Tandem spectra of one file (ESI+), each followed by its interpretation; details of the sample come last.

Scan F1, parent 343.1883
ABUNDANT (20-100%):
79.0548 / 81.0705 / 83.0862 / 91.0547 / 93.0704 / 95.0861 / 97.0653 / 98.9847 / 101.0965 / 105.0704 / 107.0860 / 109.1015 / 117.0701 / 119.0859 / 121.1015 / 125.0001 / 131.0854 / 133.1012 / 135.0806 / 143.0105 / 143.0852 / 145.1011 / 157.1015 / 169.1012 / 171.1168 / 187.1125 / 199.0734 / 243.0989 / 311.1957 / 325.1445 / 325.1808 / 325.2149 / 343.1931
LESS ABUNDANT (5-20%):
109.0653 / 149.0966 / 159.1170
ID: [M+H]+ of C14H31O7P; a weak lead is bis(2-butoxyethyl) 2-hydroxyethyl phosphate, CCCCOCCOP(=O)(OCCO)OCCOCCCC or something close to it. Confidence 0.51. Observed at 8.1 min.
Candidates for C14H31O7P [M+H]+, with the chance of each: bis(2-butoxyethyl) 2-hydroxyethyl phosphate, CCCCOCCOP(=O)(OCCO)OCCOCCCC, p=0.26 | none of these, p=0.74
Fragment ions: 79.0548 C6H7+ | 81.0705 C6H9+ | 83.0862 C6H11+ | 91.0547 C7H7+ | 93.0704 C7H9+ | 95.0861 C7H11+ | 97.0653 C6H9O+ | 98.9847 H4O4P+ | 101.0965 C6H13O+ | 105.0704 C8H9+ | 107.0860 C8H11+ | 109.0653 C7H9O+ | 109.1015 C8H13+ | 117.0701 C9H9+ | 119.0859 C9H11+ | 121.1015 C9H13+ | 125.0001 C2H6O4P+ | 131.0854 C10H11+ | 133.1012 C10H13+ | 135.0806 C9H11O+ | 143.0105 C2H8O5P+ | 143.0852 C11H11+ | 145.1011 C11H13+ | 149.0966 C10H13O+ | 157.1015 C12H13+ | 159.1170 C12H15+ | 169.1012 C13H13+ | 171.1168 C13H15+ | 187.1125 C13H15O+ | 199.0734 C6H16O5P+ | 243.0989 C8H20O6P+

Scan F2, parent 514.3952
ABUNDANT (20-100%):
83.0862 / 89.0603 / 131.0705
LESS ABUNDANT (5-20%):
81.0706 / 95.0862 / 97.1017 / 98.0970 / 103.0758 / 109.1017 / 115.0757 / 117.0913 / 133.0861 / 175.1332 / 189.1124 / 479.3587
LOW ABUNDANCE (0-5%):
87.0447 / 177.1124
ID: Likely formula C25H52O9 ([M+NH4]+, ion C25H56NO9+). Confidence 0.82. Observed at 8.1 min.
Fragment ions: 81.0706 C6H9+ | 83.0862 C6H11+ | 89.0603 C4H9O2+ | 95.0862 C7H11+ | 97.1017 C7H13+ | 103.0758 C5H11O2+ | 109.1017 C8H13+ | 115.0757 C6H11O2+ | 117.0913 C6H13O2+ | 131.0705 C6H11O3+ | 133.0861 C6H13O3+ | 175.1332 C9H19O3+ | 189.1124 C9H17O4+ | 479.3587 C25H51O8+ (loss of H2O + NH3)

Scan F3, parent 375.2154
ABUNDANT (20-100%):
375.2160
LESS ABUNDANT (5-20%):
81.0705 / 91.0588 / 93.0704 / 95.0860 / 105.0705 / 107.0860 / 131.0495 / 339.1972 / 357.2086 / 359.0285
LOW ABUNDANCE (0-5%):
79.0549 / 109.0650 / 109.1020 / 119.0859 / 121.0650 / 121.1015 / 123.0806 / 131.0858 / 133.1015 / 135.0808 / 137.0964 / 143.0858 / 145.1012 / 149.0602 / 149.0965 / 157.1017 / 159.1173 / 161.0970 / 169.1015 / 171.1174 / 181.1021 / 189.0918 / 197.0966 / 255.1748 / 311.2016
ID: Likely formula C22H30O5 ([M+H]+, ion C22H31O5+). Confidence 0.82. Observed at 8.2 min.
Fragment ions: 79.0549 C6H7+ | 81.0705 C6H9+ | 93.0704 C7H9+ | 95.0860 C7H11+ | 105.0705 C8H9+ | 107.0860 C8H11+ | 109.0650 C7H9O+ | 109.1020 C8H13+ | 119.0859 C9H11+ | 121.0650 C8H9O+ | 121.1015 C9H13+ | 123.0806 C8H11O+ | 131.0495 C9H7O+ | 131.0858 C10H11+ | 133.1015 C10H13+ | 135.0808 C9H11O+ | 137.0964 C9H13O+ | 143.0858 C11H11+ | 145.1012 C11H13+ | 149.0602 C9H9O2+ | 149.0965 C10H13O+ | 157.1017 C12H13+ | 159.1173 C12H15+ | 161.0970 C11H13O+ | 169.1015 C13H13+ | 171.1174 C13H15+ | 181.1021 C14H13+ | 189.0918 C12H13O2+ | 197.0966 C14H13O+ | 255.1748 C18H23O+ | 311.2016 C21H27O2+ (loss of CH2O2 + H2O) | 339.1972 C22H27O3+ (loss of 2 H2O) | 375.2160 C22H31O5+ (precursor)

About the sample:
Source given for the study: environmental samples
Instrument: Q Exactive
Preparation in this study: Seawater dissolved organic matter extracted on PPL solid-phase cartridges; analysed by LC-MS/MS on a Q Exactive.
Sample: setting: coastal survey (SMART); extract: PPL solid phase extraction; material: seawater dissolved organic matter (PPL extract)
Dataset: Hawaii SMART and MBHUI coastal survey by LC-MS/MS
